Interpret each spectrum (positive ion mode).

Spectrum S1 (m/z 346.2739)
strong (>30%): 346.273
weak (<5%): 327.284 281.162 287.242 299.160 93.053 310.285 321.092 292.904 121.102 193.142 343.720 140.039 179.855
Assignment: Ion formula probably C20H37NNaO2+. This scan alone may not settle the call. RT 8.5 min.

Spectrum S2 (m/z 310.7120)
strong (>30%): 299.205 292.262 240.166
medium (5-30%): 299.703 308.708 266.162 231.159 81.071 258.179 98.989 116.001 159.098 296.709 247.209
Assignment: By mass alone: 81.071 C6H9+. RT 8.6 min.

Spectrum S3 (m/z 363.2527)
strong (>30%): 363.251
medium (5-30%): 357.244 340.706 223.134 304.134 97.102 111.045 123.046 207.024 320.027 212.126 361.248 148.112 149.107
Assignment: Ion formula probably C20H36NaO4+. This scan alone may not settle the call. RT 8.6 min.

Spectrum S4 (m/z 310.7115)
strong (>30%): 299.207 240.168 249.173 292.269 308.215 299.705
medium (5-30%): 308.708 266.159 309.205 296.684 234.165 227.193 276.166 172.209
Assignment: No annotation. RT 8.6 min.

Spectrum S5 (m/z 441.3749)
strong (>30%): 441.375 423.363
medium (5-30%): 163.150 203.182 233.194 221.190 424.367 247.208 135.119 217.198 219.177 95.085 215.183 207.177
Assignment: Ion formula C30H49O2+; adduct and structure open. This scan alone may not settle the call. RT 8.5 min.

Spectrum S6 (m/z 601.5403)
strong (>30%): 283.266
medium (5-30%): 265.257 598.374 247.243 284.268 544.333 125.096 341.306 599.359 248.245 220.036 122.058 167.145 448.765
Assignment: Ion formula probably C36H73O6+. This scan alone may not settle the call. Much of the strong signal is not assigned to this ion. RT 8.5 min.

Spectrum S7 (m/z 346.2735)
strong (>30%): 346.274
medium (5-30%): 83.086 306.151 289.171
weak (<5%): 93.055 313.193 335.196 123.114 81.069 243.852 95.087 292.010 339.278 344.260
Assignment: Ion formula probably C20H37NNaO2+. This scan alone may not settle the call. RT 8.5 min.

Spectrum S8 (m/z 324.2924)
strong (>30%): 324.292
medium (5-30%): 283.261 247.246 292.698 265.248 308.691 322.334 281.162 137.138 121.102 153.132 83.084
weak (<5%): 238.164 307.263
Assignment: Ion formula C20H38NO2+; adduct and structure open. This scan alone may not settle the call. RT 8.5 min.

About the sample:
Source: Mus musculus
Acquired on: maXis
Preparation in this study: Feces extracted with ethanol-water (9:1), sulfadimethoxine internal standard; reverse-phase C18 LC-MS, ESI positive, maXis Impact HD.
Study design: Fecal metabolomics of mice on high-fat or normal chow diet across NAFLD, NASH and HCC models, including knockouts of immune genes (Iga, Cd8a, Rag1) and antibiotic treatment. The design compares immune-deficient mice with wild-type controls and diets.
Strain: C57Bl/6
Extract: ethanol-water (9:1)
Time: 6 months
Antibiotics: none
Material: feces
Method: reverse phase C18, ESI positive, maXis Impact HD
Treatment: normal chow diet
Genotype: Cd8a knockout
Health: obese, CD8KO
Dataset: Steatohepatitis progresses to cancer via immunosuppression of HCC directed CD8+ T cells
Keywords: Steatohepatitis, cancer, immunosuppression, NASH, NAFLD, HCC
